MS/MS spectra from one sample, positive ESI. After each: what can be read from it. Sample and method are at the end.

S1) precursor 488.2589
70.0654 (52) C4H8N+, 86.0965 (23) C5H12N+, 98.0601 (12) C5H8NO+, 116.0705 (17) C5H10NO2+, 164.1071 (23) C10H14NO+, 194.1174 (32) C11H16NO2+, 212.1282 (51) C11H18NO3+, 213.1233 (79) C10H17N2O3+, 230.1386 (100) C11H20NO4+, 248.1490 (14) C11H22NO5+, 261.1592 (44) C15H21N2O2+, 289.1541 (12), 291.1689 (24) C16H23N2O3+, 309.1799 (53) C16H25N2O4+, 337.1744 (10) C17H25N2O5+, 404.2180 (56) C21H30N3O5+, 434.2290 (27) C22H32N3O6+, 452.2391 (50) C22H34N3O7+
Interpretation: C22H38N3O9+; most likely C22H37N3O9 as [M+H]+. No structure assigned. Retention 0.6 min.
Candidates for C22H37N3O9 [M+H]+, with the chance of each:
0.09 CC(C)CC(NCC(=O)C(O)C(O)C(O)CO)C(=O)N1CCCC1C(=O)N1CCCC1C(=O)O (in silico)
0.05 CCC(C)C(NCC(=O)C(O)C(O)C(O)CO)C(=O)N1CCCC1C(=O)N1CCCC1C(=O)O (in silico)
0.86 none of these

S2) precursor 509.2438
60.0448 (11) C2H6NO+, 86.0965 (100) C5H12N+, 116.0705 (9) C5H10NO2+, 128.1070 (89) C7H14NO+, 153.1386 (12) C9H17N2+, 157.1337 (12) C8H17N2O+, 163.0714 (25) C5H11N2O4+, 164.1073 (10) C10H14NO+, 171.1494 (12) C9H19N2O+, 185.1284 (15) C9H17N2O2+, 199.1438 (43) C10H19N2O2+, 209.1282 (17) C11H17N2O2+, 216.0977 (11) C8H14N3O4+, 227.1391 (45) C11H19N2O3+, 227.2004 (12) C14H27O2+, 230.1386 (11) C11H20NO4+, 283.1641 (11) C14H23N2O4+, 389.2024 (10)
Interpretation: Tentative composition C20H37N4O11+. A better scan would help confirm this. Retention 0.6 min.

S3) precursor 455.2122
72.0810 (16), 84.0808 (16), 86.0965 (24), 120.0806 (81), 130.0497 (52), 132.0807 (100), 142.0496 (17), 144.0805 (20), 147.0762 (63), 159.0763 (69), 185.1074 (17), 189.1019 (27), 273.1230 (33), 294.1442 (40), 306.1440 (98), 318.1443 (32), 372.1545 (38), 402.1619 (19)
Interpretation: Fragments with one fitting formula: 159.0763 C6H11N2O3+, 147.0762 C5H11N2O3+, 144.0805 C10H10N+, 142.0496 C6H8NO3+, 132.0807 C9H10N+, 130.0497 C5H8NO3+, 120.0806 C8H10N+, 86.0965 C5H12N+, 84.0808 C5H10N+, 72.0810 C4H10N+. Candidate ion formulas, none certain: C20H31N4O8+ (96% of fragment height). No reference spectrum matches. Retention 0.7 min.

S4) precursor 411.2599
70.0654 (41) C4H8N+, 72.0810 (20) C4H10N+, 86.0965 (4) C5H12N+, 116.0705 (18) C5H10NO2+, 150.0914 (6) C9H12NO+, 156.1383 (24) C9H18NO+, 171.1492 (7) C9H19N2O+, 173.1648 (66) C9H21N2O+, 213.1233 (100) C10H17N2O3+, 214.1268 (5), 327.1368 (11), 357.1478 (4)
Interpretation: [M+H]+ of C20H34N4O5; probably CC(C)C(N)C(=O)NC(C(=O)N1CCCC1C(=O)N1CCCC1C(=O)O)C(C)C or a near isomer. Retention 0.7 min.
Candidates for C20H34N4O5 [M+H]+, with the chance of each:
0.71 CC(C)C(N)C(=O)NC(C(=O)N1CCCC1C(=O)N1CCCC1C(=O)O)C(C)C
0.29 none of these

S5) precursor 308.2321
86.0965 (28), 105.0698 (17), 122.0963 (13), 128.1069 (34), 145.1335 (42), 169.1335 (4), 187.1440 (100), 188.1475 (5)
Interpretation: Candidate ion formulas, none certain: C17H30N3O2+ (84% of fragment height). If C17H30N3O2+: fragments: 187.1440 C9H19N2O2+, 169.1335 C9H17N2O+, 145.1335 C7H17N2O+, 128.1069 C7H14NO+, 122.0963 C8H12N+, 105.0698 C8H9+, 86.0965 C5H12N+. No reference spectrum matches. Retention 0.7 min.

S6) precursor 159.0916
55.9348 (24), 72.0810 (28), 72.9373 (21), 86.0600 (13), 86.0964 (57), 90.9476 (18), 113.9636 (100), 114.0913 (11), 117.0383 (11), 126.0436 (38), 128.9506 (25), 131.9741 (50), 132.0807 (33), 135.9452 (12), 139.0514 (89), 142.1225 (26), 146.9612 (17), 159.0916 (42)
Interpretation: The ion is C10H11N2+. A better scan would help confirm this. Much of the strong signal is not assigned to this ion. Retention 0.7 min.

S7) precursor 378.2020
70.0653 (19) C4H8N+, 72.0809 (28) C4H10N+, 84.0808 (5) C5H10N+, 85.0285 (4) C4H5O2+, 86.0965 (13) C5H12N+, 116.0705 (100) C5H10NO2+, 120.0807 (32) C8H10N+, 121.0649 (4) C8H9O+, 121.0839 (5), 136.0756 (86) C8H10NO+, 188.0710 (5) C11H10NO2+, 196.0607 (7) C9H10NO4+, 217.0974 (8) C12H13N2O2+, 235.1440 (51) C13H19N2O2+, 249.0606 (5), 262.1180 (10) C13H16N3O3+, 263.1403 (13), 295.1638 (6) C15H23N2O4+
Interpretation: [M+H]+ of C19H27N3O5; a weak lead is Tyr-Val-Pro, CC(C)C(NC(=O)C(N)Cc1ccc(O)cc1)C(=O)N1CCCC1C(=O)O or something close to it. Class: Carboxylic acids and derivatives. Retention 0.7 min.
Candidates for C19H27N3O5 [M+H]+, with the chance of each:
0.27 Val-Tyr-Pro, CC(C)C(N)C(=O)NC(Cc1ccc(O)cc1)C(=O)N1CCCC1C(=O)O
0.20 Tyr-Val-Pro, CC(C)C(NC(=O)C(N)Cc1ccc(O)cc1)C(=O)N1CCCC1C(=O)O
0.53 none of these

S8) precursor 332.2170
72.0810 (22) C4H10N+, 84.0809 (7) C5H10N+, 86.0965 (100) C5H12N+, 116.0705 (4) C5H10NO2+, 128.1069 (11) C7H14NO+, 129.1021 (7) C6H13N2O+, 145.1335 (25) C7H17N2O+, 185.1648 (29) C10H21N2O+, 199.1803 (15) C11H23N2O+, 213.1597 (10) C11H21N2O2+, 215.1391 (4) C10H19N2O3+, 227.1757 (4) C12H23N2O2+
Interpretation: C15H30N3O5+; most likely C15H29N3O5 as [M+H]+. No structure assigned. Retention 0.7 min.
Candidates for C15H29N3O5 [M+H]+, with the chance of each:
0.09 Ile-Ile-Ser, CCC(C)C(N)C(=O)NC(C(=O)NC(CO)C(=O)O)C(C)CC
0.08 Ile-Leu-Ser, CCC(C)C(N)C(=O)NC(CC(C)C)C(=O)NC(CO)C(=O)O
0.07 Leu-Ile-Ser, CCC(C)C(NC(=O)C(N)CC(C)C)C(=O)NC(CO)C(=O)O
0.05 Leu-Leu-Ser, CC(C)CC(N)C(=O)NC(CC(C)C)C(=O)NC(CO)C(=O)O
0.71 none of these

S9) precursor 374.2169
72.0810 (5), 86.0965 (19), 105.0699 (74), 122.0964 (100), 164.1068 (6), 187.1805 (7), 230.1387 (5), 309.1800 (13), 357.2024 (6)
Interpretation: Fragments with one fitting formula: 164.1068 C10H14NO+, 122.0964 C8H12N+, 105.0699 C8H9+, 86.0965 C5H12N+, 72.0810 C4H10N+. No confident formula. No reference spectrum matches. Retention 0.8 min.

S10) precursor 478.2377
70.0654 (31) C4H8N+, 86.0964 (77) C5H12N+, 116.0705 (100) C5H10NO2+, 151.1229 (19) C9H15N2+, 164.1069 (29) C10H14NO+, 197.1284 (51) C10H17N2O2+, 204.0867 (25) C8H14NO5+, 225.1235 (43) C11H17N2O3+, 251.1388 (83) C13H19N2O3+, 253.1180 (95) C12H17N2O4+, 279.1333 (75), 281.1487 (32) C14H21N2O4+, 299.1588 (46) C14H23N2O5+, 305.1366 (21), 309.1437 (22), 317.1706 (30) C14H25N2O6+, 394.1971 (38) C19H28N3O6+, 396.1770 (30) C18H26N3O7+
Interpretation: C20H36N3O10+; most likely C20H35N3O10 as [M+H]+. No structure assigned. Retention 0.8 min.
Candidates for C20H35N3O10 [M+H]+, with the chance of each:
0.07 CC(C)CC(NC(=O)C(CO)NCC(=O)C(O)C(O)C(O)CO)C(=O)N1CCCC1C(=O)O (in silico)
0.03 CCC(C)C(NC(=O)C(CO)NCC(=O)C(O)C(O)C(O)CO)C(=O)N1CCCC1C(=O)O (in silico)
0.90 none of these

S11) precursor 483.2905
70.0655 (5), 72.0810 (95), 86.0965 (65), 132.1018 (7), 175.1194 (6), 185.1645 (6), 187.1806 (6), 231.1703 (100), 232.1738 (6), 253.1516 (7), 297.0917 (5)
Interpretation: Fragments with one fitting formula: 132.1018 C6H14NO2+, 86.0965 C5H12N+, 72.0810 C4H10N+, 70.0655 C4H8N+. Candidate ion formulas, none certain: C21H43N2O10+ (88% of fragment height). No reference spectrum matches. Retention 0.8 min.

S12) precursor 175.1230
56.9652 (4), 60.0560 (23), 70.0654 (36) C4H8N+, 84.9597 (5), 86.0964 (4) C5H12N+, 100.0756 (28), 116.0705 (24), 130.0973 (10), 148.1120 (100) C10H14N+, 149.1155 (5), 158.0923 (9), 175.1218 (66) precursor
Interpretation: Tentative composition C11H15N2+. A better scan would help confirm this. Retention 0.9 min.
Candidates, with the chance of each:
0.30 tocainide, Cc1cccc(C)c1NC(=O)C(C)N as [M+H-H2O]+
0.04 2-(dimethylamino)-3-phenylpropanenitrile, CN(C)C(C#N)Cc1ccccc1 as [M+H]+
0.66 none of these

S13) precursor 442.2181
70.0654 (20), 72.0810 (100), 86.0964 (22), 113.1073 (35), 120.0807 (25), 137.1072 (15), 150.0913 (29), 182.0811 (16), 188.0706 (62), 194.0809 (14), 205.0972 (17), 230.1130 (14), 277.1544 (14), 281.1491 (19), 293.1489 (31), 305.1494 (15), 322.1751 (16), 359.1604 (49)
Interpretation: Candidate ion formulas, none certain: C20H32N3O8+ (100% of fragment height). If right, neutral C20H31N3O8, [M+H]+. If C20H32N3O8+: fragments: 359.1604 C19H23N2O5+, 322.1751 C16H24N3O4+, 305.1494 C16H21N2O4+, 293.1489 C15H21N2O4+, 281.1491 C14H21N2O4+, 277.1544 C15H21N2O3+, 230.1130 C9H16N3O4+, 205.0972 C11H13N2O2+, 194.0809 C10H12NO3+, 188.0706 C11H10NO2+, 182.0811 C9H12NO3+, 150.0913 C9H12NO+, 137.1072 C8H13N2+, 120.0807 C8H10N+, 113.1073 C6H13N2+, 86.0964 C5H12N+, 72.0810 C4H10N+, 70.0654 C4H8N+. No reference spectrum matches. Retention 0.9 min.

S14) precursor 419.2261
70.0654 (6) C4H8N+, 72.0809 (7) C4H10N+, 84.0809 (6) C5H10N+, 86.0965 (15) C5H12N+, 116.0707 (2) C5H10NO2+, 122.0966 (3) C8H12N+, 130.0654 (4) C9H8N+, 138.0524 (19) C5H9NNaO2+, 144.0809 (5) C10H10N+, 148.1123 (4) C10H14N+, 175.1225 (8) C11H15N2+, 188.0710 (6) C11H10NO2+, 225.1206 (19) C9H18N2NaO3+, 235.1057 (8) C10H16N2NaO3+, 261.0552 (6), 322.1731 (37) C14H25N3NaO4+, 323.1783 (3), 419.2272 (100) precursor
Interpretation: Tentative composition C19H32N4NaO5+. Retention 0.9 min.

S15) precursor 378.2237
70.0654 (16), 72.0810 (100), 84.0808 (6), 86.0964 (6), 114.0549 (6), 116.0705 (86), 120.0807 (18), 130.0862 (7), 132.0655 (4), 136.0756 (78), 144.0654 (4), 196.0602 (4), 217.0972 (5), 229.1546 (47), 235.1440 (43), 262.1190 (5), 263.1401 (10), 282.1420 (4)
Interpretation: Fragments with one fitting formula: 136.0756 C8H10NO+, 130.0862 C6H12NO2+, 120.0807 C8H10N+, 116.0705 C5H10NO2+, 114.0549 C5H8NO2+, 86.0964 C5H12N+, 84.0808 C5H10N+, 72.0810 C4H10N+, 70.0654 C4H8N+. Candidate ion formulas, none certain: C16H32N3O7+ (91% of fragment height). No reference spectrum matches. Retention 1.0 min.

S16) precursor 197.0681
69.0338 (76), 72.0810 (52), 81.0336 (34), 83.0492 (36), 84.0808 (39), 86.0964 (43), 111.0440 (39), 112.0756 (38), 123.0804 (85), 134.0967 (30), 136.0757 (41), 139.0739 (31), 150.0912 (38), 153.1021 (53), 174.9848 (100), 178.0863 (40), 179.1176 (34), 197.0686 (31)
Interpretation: The ion is C10H10N2NaO+. Another ion of the same compound would help confirm this. Retention 1.0 min.

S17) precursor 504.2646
70.0654 (20) C4H8N+, 86.0964 (53) C5H12N+, 116.0706 (82) C5H10NO2+, 137.1071 (15) C8H13N2+, 164.1069 (30) C10H14NO+, 188.0708 (27) C11H10NO2+, 196.0605 (31) C9H10NO4+, 196.1447 (45) C10H18N3O+, 197.1287 (20) C10H17N2O2+, 207.1131 (21) C11H15N2O2+, 211.1078 (18) C10H15N2O3+, 224.1393 (55) C11H18N3O2+, 228.1347 (33) C10H18N3O3+, 252.1340 (100) C12H18N3O3+, 253.1159 (16), 278.1502 (27) C14H20N3O3+, 306.1444 (41), 421.2064 (30) C20H29N4O6+
Interpretation: Tentative composition C21H38N5O9+. The call may need more than this one scan. Retention 1.0 min.

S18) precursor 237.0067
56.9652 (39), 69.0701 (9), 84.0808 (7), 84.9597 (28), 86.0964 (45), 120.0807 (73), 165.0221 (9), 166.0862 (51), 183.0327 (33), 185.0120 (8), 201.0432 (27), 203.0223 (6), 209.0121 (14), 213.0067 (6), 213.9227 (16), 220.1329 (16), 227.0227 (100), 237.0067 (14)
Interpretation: Probably not a sample metabolite as such: calcium adduct ion, CaC9H9O5+. Retention 1.1 min.

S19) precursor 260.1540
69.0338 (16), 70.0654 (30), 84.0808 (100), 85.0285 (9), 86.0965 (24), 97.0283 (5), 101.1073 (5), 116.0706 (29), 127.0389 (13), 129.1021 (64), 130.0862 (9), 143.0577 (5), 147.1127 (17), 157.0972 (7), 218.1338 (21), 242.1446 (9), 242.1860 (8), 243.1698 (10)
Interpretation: Fragments with one fitting formula: 129.1021 C6H13N2O+, 86.0965 C5H12N+, 84.0808 C5H10N+, 70.0654 C4H8N+, 69.0338 C4H5O+. No confident formula. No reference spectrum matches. Retention 1.1 min.

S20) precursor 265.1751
70.0654 (6) C4H8N+, 83.0604 (5) C4H7N2+, 84.0444 (22) C4H6NO+, 84.0808 (24) C5H10N+, 86.0964 (49) C5H12N+, 91.0542 (15) C7H7+, 116.0705 (6) C5H10NO2+, 120.0807 (92) C8H10N+, 129.0657 (12) C5H9N2O2+, 130.0498 (100) C5H8NO3+, 136.0756 (16) C8H10NO+, 147.0763 (11) C5H11N2O3+, 164.1069 (5) C10H14NO+, 181.1333 (7) C10H17N2O+, 212.1280 (12) C11H18NO3+, 229.1543 (6) C11H21N2O3+, 247.1649 (11) C11H23N2O4+, 265.1755 (13) precursor
Interpretation: Tentative composition C11H25N2O5+. Retention 1.1 min.

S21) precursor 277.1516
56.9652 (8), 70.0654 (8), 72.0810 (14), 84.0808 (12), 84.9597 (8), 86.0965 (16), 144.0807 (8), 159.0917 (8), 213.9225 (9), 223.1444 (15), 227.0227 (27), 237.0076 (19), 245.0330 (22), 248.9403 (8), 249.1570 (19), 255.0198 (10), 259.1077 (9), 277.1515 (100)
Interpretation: Mass differences fit CO to 249.1570. Fragments with one fitting formula: 86.0965 C5H12N+, 84.0808 C5H10N+, 72.0810 C4H10N+, 70.0654 C4H8N+. No confident formula. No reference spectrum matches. Retention 1.2 min.

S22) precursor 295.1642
84.0808 (6) C5H10N+, 86.0964 (100) C5H12N+, 136.0756 (21) C8H10NO+, 165.0546 (5) C9H9O3+, 182.0810 (11) C9H12NO3+
Interpretation: [M+H]+ of C15H22N2O4; a weak lead is H-Leu-Tyr-OH, CC(C)CC(N)C(=O)NC(Cc1ccc(O)cc1)C(=O)O or something close to it. Retention 1.2 min.
Candidates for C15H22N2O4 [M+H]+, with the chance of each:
0.65 H-Leu-Tyr-OH, CC(C)CC(N)C(=O)NC(Cc1ccc(O)cc1)C(=O)O
0.11 Ile-Tyr, CCC(C)C(N)C(=O)NC(Cc1ccc(O)cc1)C(=O)O
0.24 none of these

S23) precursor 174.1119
56.9652 (32), 58.0656 (25) C3H8N+, 60.0560 (37), 70.0654 (58) C4H8N+, 72.0810 (100) C4H10N+, 84.0808 (21) C5H10N+, 84.9598 (41), 86.0964 (49) C5H12N+, 91.0541 (21) C7H7+, 114.0913 (33) C6H12NO+, 116.0705 (32) C5H10NO2+, 118.0650 (42), 118.0862 (26) C5H12NO2+, 128.1069 (37) C7H14NO+, 130.0650 (24), 157.0761 (66), 158.0600 (20), 174.1133 (26) precursor
Interpretation: C8H16NO3+; most likely C8H15NO3 as [M+H]+. No structure assigned. Retention 1.3 min.

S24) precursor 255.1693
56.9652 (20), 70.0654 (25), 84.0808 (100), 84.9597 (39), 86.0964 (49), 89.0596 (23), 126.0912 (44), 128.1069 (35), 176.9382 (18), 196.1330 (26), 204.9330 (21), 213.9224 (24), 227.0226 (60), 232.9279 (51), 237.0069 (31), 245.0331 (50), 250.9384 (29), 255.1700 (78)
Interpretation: Tentative composition C13H23N2O3+. Another ion of the same compound would help confirm this. Retention 1.4 min.

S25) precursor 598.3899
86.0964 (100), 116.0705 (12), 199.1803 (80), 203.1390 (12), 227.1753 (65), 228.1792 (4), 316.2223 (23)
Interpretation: Fragments with one fitting formula: 116.0705 C5H10NO2+, 86.0964 C5H12N+. No confident formula. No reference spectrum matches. Retention 1.4 min.

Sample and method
Organism: Homo sapiens
Mass spectrometer: Q Exactive
Study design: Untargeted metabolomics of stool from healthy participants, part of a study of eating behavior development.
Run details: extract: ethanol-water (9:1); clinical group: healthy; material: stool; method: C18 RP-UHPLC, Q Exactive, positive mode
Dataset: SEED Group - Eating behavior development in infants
